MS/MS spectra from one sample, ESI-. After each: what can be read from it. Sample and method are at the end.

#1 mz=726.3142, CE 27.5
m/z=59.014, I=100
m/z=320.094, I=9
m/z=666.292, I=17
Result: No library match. Formula: undetermined. Neutral losses: C2H4O2 to 666.292. By mass alone: 59.014 C2H3O2-.

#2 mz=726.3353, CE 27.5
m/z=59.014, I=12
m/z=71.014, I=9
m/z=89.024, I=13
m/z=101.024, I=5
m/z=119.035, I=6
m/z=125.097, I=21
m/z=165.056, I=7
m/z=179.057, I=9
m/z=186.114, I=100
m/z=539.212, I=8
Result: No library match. Ranked ion formulas (unconfirmed): C35H52NO15-, score 0.71. Under C35H52NO15-: assigned ions: 539.212 C26H35O12-, 186.114 C9H16NO3-, 179.057 C6H11O6-, 165.056 C9H9O3-, 125.097 C8H13O-, 119.035 C4H7O4-, 101.024 C4H5O3-, 89.024 C3H5O3-, 71.014 C3H3O2-, 59.014 C2H3O2-.

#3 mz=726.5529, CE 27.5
m/z=55.068, I=3
m/z=59.014, I=48 C2H3O2-
m/z=65.070, I=3
m/z=71.014, I=15 C3H3O2-
m/z=89.024, I=24 C3H5O3-
m/z=101.024, I=6 C4H5O3-
m/z=113.024, I=6 C5H5O3-
m/z=192.148, I=3
m/z=212.894, I=4
m/z=225.223, I=14 C15H29O-
m/z=243.917, I=4
m/z=316.314, I=5
m/z=726.554, I=100 precursor
Result: Tentative composition C41H76NO9-. Estimated probability 0.83.

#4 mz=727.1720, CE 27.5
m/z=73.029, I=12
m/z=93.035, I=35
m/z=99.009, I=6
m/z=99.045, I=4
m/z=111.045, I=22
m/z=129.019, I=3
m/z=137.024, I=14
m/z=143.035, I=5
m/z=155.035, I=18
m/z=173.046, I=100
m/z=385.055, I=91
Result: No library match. Ranked ion formulas (unconfirmed): C24H40O23P-, score 0.33. By mass alone: 111.045 C6H7O2-, 99.009 C4H3O3-, 93.035 C6H5O-, 73.029 C3H5O2-. Possible markers: 93.035 (phenolate).

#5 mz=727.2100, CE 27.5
m/z=93.034, I=10 C6H5O-
m/z=111.045, I=3
m/z=135.045, I=38 C8H7O2-
m/z=137.024, I=5 C7H5O3-
m/z=155.035, I=7 C7H7O4-
m/z=173.046, I=100 C7H9O5-
m/z=179.035, I=66 C9H7O4-
m/z=191.056, I=43 C7H11O6-
m/z=353.088, I=94 C16H17O9-
Result: Tentative composition C32H39O19-. Estimated probability 0.73.

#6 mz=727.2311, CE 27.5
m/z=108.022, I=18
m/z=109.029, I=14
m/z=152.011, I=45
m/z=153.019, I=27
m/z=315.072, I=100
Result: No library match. Ranked ion formulas (unconfirmed): C29H43O21-, score 0.69; C40H40O11P-, score 0.21; C30H39N4O17-, score 0.08. Under C29H43O21-: fragments: 315.072 C13H15O9-, 153.019 C7H5O4-, 109.029 C6H5O2-.

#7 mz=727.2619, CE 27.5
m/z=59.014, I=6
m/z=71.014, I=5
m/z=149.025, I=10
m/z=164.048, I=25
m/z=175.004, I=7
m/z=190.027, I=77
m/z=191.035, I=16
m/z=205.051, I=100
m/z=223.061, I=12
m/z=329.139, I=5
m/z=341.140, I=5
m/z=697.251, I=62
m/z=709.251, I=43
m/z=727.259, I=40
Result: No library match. Ranked ion formulas (unconfirmed): C37H43O15-, score 0.67. If right, neutral C37H44O15, [M-H]-. Under C37H43O15-: main product ions: 709.251 C37H41O14-, 697.251 C36H41O14-, 341.140 C20H21O5-, 329.139 C19H21O5-, 223.061 C11H11O5-, 205.051 C11H9O4-, 191.035 C10H7O4-, 149.025 C8H5O3-, 71.014 C3H3O2-, 59.014 C2H3O2-. Neutral losses: H2O to 709.251, CH2O to 697.251.

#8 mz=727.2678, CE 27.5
m/z=59.014, I=77 C2H3O2-
m/z=71.014, I=25 C3H3O2-
m/z=85.030, I=10 C4H5O2-
m/z=89.024, I=11 C3H5O3-
m/z=101.024, I=16 C4H5O3-
m/z=113.024, I=27 C5H5O3-
m/z=115.040, I=9 C5H7O3-
m/z=119.035, I=7 C4H7O4-
m/z=135.045, I=19 C8H7O2-
m/z=161.024, I=8 C9H5O3-
m/z=179.035, I=32 C9H7O4-
m/z=191.056, I=100 C7H11O6-
m/z=305.124, I=39 C13H21O8-
m/z=349.114, I=25 C14H21O10-
Result: Tentative composition C30H47O20-. Estimated probability 0.62.

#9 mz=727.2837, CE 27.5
m/z=59.014, I=35 C2H3O2-
m/z=71.014, I=19 C3H3O2-
m/z=73.029, I=22 C3H5O2-
m/z=85.029, I=6 C4H5O2-
m/z=89.024, I=19 C3H5O3-
m/z=101.024, I=26 C4H5O3-
m/z=113.024, I=13 C5H5O3-
m/z=147.082, I=43 C10H11O-
m/z=163.040, I=28 C9H7O3-
m/z=179.056, I=6 C6H11O6-
m/z=299.165, I=12 C19H23O3-
m/z=329.235, I=8 C18H33O5-
m/z=479.227, I=7 C25H35O9-
m/z=521.240, I=100 C27H37O10-
Result: Tentative composition C34H47O17-. Estimated probability 0.51.

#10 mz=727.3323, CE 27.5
m/z=59.014, I=3 C2H3O2-
m/z=89.024, I=1 C3H5O3-
m/z=101.024, I=2 C4H5O3-
m/z=164.047, I=1
m/z=293.211, I=12 C18H29O3-
m/z=391.870, I=2
m/z=397.135, I=3
m/z=407.958, I=2
m/z=415.144, I=6 C15H27O13-
m/z=465.277, I=1 C27H42ClO4-
m/z=520.061, I=1
m/z=543.030, I=2
m/z=691.356, I=15 C33H55O15- loss of HCl
m/z=727.332, I=100 precursor
Result: Tentative composition C33H56ClO15-. Estimated probability 0.51.

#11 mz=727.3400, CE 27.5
m/z=59.014, I=73 C2H3O2-
m/z=71.014, I=32 C3H3O2-
m/z=85.029, I=4 C4H5O2-
m/z=89.024, I=63 C3H5O3-
m/z=97.029, I=4
m/z=101.024, I=42 C4H5O3-
m/z=113.024, I=21 C5H5O3-
m/z=115.040, I=32 C5H7O3-
m/z=119.035, I=28 C4H7O4-
m/z=279.109, I=62 C11H19O8-
m/z=377.145, I=100 C16H25O10-
Result: Tentative composition C32H55O18-. Estimated probability 0.64.

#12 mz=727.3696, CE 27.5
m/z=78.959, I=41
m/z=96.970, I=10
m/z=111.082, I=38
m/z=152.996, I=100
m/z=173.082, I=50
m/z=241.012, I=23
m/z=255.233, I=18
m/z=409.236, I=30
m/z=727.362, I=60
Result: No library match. Ranked ion formulas (unconfirmed): C33H60O15P-, score 0.33. By mass alone: 111.082 C7H11O-.

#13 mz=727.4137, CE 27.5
m/z=59.014, I=30 C2H3O2-
m/z=71.014, I=23 C3H3O2-
m/z=85.030, I=5 C4H5O2-
m/z=89.024, I=31 C3H5O3-
m/z=97.030, I=5 C5H5O2-
m/z=101.024, I=24 C4H5O3-
m/z=113.024, I=12 C5H5O3-
m/z=119.035, I=7 C4H7O4-
m/z=125.024, I=6 C6H5O3-
m/z=235.083, I=6 C9H15O7-
m/z=269.249, I=100 C17H33O2-
m/z=397.136, I=80 C15H25O12-
m/z=415.146, I=13 C15H27O13-
m/z=667.393, I=51 C32H59O14- loss of C2H4O2
Result: Tentative composition C34H63O16-. Estimated probability 0.58.

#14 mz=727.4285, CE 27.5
m/z=59.014, I=22 C2H3O2-
m/z=89.024, I=3
m/z=101.024, I=3 C4H5O3-
m/z=151.113, I=4 C10H15O-
m/z=169.123, I=37 C10H17O2-
m/z=171.103, I=72 C9H15O3-
m/z=213.114, I=5 C11H17O4-
m/z=231.124, I=4 C11H19O5-
m/z=253.093, I=5 C9H17O8-
m/z=277.218, I=35 C18H29O2-
m/z=727.429, I=100 precursor
Result: Likely formula C38H64O13 ([M-H]-, ion C38H63O13-). Estimated probability 0.78.

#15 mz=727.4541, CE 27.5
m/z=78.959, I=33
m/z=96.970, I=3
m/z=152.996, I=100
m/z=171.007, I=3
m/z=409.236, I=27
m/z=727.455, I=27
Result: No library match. Ranked ion formulas (unconfirmed): C39H68O10P-, score 0.71. If right, neutral C39H69O10P, [M-H]-. Under C39H68O10P-: fragments: 409.236 C19H38O7P-, 152.996 C3H6O5P-, 78.959 O3P-.

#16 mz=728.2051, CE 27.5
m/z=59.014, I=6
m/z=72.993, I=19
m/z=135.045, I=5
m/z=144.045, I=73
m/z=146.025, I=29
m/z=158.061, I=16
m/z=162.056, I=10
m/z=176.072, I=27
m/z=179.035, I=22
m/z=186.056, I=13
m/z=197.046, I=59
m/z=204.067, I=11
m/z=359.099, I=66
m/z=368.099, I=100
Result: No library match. Ranked ion formulas (unconfirmed): C31H38NO19-, score 0.90. If right, neutral C31H39NO19, [M-H]-. Under C31H38NO19-: fragment formulas: 368.099 C16H18NO9-, 359.099 C15H19O10-, 204.067 C11H10NO3-, 197.046 C9H9O5-, 186.056 C11H8NO2-, 179.035 C9H7O4-, 176.072 C10H10NO2-, 162.056 C9H8NO2-, 158.061 C10H8NO-, 144.045 C9H6NO-, 135.045 C8H7O2-, 72.993 C2HO3-, 59.014 C2H3O2-.

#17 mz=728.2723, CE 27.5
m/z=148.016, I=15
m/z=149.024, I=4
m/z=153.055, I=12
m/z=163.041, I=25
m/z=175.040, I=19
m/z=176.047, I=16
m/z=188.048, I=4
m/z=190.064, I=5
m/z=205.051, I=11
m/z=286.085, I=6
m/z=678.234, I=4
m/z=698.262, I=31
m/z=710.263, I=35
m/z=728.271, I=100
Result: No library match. Ranked ion formulas (unconfirmed): C40H42NO12-, score 0.56. If right, neutral C40H43NO12, [M-H]-. Under C40H42NO12-: fragment formulas: 710.263 C40H40NO11-, 698.262 C39H40NO11-, 678.234 C39H36NO10-, 205.051 C11H9O4-, 175.040 C10H7O3-, 163.041 C9H7O3-, 153.055 C8H9O3-, 149.024 C8H5O3-. Neutral losses: H2O to 710.263, CH2O to 698.262.

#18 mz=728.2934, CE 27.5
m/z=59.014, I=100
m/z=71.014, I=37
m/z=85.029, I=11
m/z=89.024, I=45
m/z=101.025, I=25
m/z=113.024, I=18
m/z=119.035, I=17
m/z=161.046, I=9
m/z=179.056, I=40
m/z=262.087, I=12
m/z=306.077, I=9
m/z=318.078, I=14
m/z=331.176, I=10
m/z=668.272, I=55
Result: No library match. Ranked ion formulas (unconfirmed): C37H46NO14-, score 0.32. Neutral losses: C2H4O2 to 668.272. By mass alone: 161.046 C6H9O5-, 113.024 C5H5O3-, 101.025 C4H5O3-, 89.024 C3H5O3-, 85.029 C4H5O2-, 71.014 C3H3O2-, 59.014 C2H3O2-. Possible markers: 113.024 (hexuronic acid or hexose fragment), 89.024 (lactate).

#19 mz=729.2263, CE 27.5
m/z=119.050, I=30 C8H7O-
m/z=163.040, I=100 C9H7O3-
m/z=173.045, I=4
m/z=191.056, I=10 C7H11O6-
m/z=337.093, I=47 C16H17O8-
Result: Tentative composition C32H41O19-. Estimated probability 0.73.

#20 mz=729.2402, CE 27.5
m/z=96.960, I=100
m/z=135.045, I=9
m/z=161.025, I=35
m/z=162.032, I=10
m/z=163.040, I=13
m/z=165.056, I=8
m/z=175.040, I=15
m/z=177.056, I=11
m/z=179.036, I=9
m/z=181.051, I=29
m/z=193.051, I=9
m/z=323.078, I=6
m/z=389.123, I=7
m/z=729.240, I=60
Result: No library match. Ranked ion formulas (unconfirmed): C37H45O11S2-, score 0.08.

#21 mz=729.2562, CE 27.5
m/z=134.037, I=50 C8H6O2-•
m/z=135.045, I=7 C8H7O2-
m/z=137.024, I=3 C7H5O3-
m/z=147.045, I=3 C9H7O2-
m/z=148.053, I=7 C9H8O2-•
m/z=149.061, I=22 C9H9O2-
m/z=160.017, I=17
m/z=175.040, I=31 C10H7O3-
m/z=178.027, I=25 C9H6O4-•
m/z=179.035, I=10 C9H7O4-
m/z=193.051, I=52 C10H9O4-
m/z=342.112, I=6 C19H18O6-•
m/z=357.135, I=8 C20H21O6-
m/z=729.255, I=100 precursor
Result: Tentatively Erythro-carolignan E, COc1cc(C=CC(=O)OCCCc2ccc(OC(COC(=O)C=Cc3ccc(O)c(OC)c3)C(O)c3ccc(O)c(OC)c3)c(OC)c2)ccc1O or a related isomer (C40H42O13, [M-H]-). Estimated probability 0.52.
Ranked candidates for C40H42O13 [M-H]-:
Erythro-carolignan E, COc1cc(C=CC(=O)OCCCc2ccc(OC(COC(=O)C=Cc3ccc(O)c(OC)c3)C(O)c3ccc(O)c(OC)c3)c(OC)c2)ccc1O 0.32
COc1ccc(C(O)C(COC(=O)C=Cc2ccc(O)c(OC)c2)Oc2ccc(CCCOC(=O)C=Cc3ccc(O)c(OC)c3)cc2OC)cc1O 0.04
other 0.64

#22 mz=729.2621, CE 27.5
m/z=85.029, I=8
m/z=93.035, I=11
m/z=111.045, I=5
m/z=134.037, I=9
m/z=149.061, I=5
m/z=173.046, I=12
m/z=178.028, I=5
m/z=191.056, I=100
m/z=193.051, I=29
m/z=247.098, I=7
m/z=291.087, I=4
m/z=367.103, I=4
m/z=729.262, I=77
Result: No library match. Ranked ion formulas (unconfirmed): C33H45O18-, score 0.86. If right, neutral C33H46O18, [M-H]-. Under C33H45O18-: fragment formulas: 367.103 C17H19O9-, 291.087 C15H15O6-, 247.098 C14H15O4-, 193.051 C10H9O4-, 191.056 C7H11O6-, 173.046 C7H9O5-, 149.061 C9H9O2-, 111.045 C6H7O2-, 93.035 C6H5O-, 85.029 C4H5O2-.

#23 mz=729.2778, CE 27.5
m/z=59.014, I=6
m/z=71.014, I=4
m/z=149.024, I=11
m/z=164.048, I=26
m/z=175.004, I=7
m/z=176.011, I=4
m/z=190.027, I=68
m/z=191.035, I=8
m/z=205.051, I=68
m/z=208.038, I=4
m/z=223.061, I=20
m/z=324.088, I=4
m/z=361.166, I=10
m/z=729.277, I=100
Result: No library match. Ranked ion formulas (unconfirmed): C37H45O15-, score 0.39; C38H41N4O11-, score 0.13. By mass alone: 71.014 C3H3O2-, 59.014 C2H3O2-.

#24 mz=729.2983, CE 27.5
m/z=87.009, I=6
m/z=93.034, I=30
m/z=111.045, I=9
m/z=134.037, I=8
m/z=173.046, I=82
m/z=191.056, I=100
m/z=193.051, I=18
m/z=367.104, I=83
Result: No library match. Ranked ion formulas (unconfirmed): C34H49O17-, score 0.89. If right, neutral C34H50O17, [M-H]-. Under C34H49O17-: assigned ions: 367.104 C17H19O9-, 193.051 C10H9O4-, 191.056 C7H11O6-, 173.046 C7H9O5-, 111.045 C6H7O2-, 93.034 C6H5O-, 87.009 C3H3O3-.

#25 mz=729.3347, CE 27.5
m/z=59.014, I=41 C2H3O2-
m/z=71.014, I=37 C3H3O2-
m/z=73.029, I=18 C3H5O2-
m/z=83.014, I=8 C4H3O2-
m/z=85.029, I=20 C4H5O2-
m/z=89.024, I=13 C3H5O3-
m/z=99.009, I=9 C4H3O3-
m/z=101.024, I=47 C4H5O3-
m/z=113.024, I=41 C5H5O3-
m/z=125.024, I=10 C6H5O3-
m/z=161.045, I=9 C6H9O5-
m/z=625.322, I=38 C32H49O12-
m/z=643.336, I=42 C32H51O13- loss of C3H2O3
m/z=685.346, I=100 C34H53O14- loss of CO2
Result: Likely formula C35H54O16 ([M-H]-, ion C35H53O16-). Estimated probability 0.89.

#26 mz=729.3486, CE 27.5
m/z=55.960, I=3
m/z=59.014, I=8 C2H3O2-
m/z=71.014, I=5 C3H3O2-
m/z=77.095, I=3
m/z=89.009, I=3
m/z=89.025, I=5 C3H5O3-
m/z=155.913, I=3
m/z=295.227, I=16 C18H31O3-
m/z=587.324, I=6 C33H47O9-
m/z=606.914, I=4
m/z=693.372, I=6
m/z=729.347, I=100 precursor
Result: Tentative composition C39H53O13-. Estimated probability 0.73.

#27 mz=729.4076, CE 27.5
m/z=59.014, I=100 C2H3O2-
m/z=71.014, I=16 C3H3O2-
m/z=85.030, I=7 C4H5O2-
m/z=94.981, I=3
m/z=101.024, I=13 C4H5O3-
m/z=113.024, I=8 C5H5O3-
m/z=161.046, I=7 C6H9O5-
m/z=171.103, I=6 C9H15O3-
m/z=315.182, I=6 C16H27O6-
m/z=327.219, I=11 C18H31O5-
m/z=357.191, I=26 C18H29O7-
m/z=523.294, I=6
Result: Likely formula C36H60O12 ([M+HCOO]-, ion C37H61O14-). Estimated probability 0.76.

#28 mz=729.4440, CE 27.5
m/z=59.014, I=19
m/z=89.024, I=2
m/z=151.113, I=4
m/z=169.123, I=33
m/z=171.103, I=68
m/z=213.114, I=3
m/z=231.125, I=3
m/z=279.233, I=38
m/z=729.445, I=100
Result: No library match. Ranked ion formulas (unconfirmed): C39H61N4O9-, score 0.11. By mass alone: 171.103 C9H15O3-, 169.123 C10H17O2-, 151.113 C10H15O-, 59.014 C2H3O2-.

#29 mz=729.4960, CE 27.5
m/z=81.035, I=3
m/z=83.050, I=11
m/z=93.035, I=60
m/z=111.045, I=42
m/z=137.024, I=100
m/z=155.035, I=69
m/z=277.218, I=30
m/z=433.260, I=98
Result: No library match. Ranked ion formulas (unconfirmed): C43H69O9-, score 0.65; C42H70N2O6P-, score 0.09. If right, neutral C43H70O9, [M-H]-. Under C43H69O9-: peaks explained: 433.260 C25H37O6-, 277.218 C18H29O2-, 155.035 C7H7O4-, 137.024 C7H5O3-, 111.045 C6H7O2-, 93.035 C6H5O-, 83.050 C5H7O-.

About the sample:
Study organism: Coptis chinensis
Mass spectrometer: Q Exactive
Dataset: Reference metabolome of Coptis chinensis, several tissues, redundant spectra removed
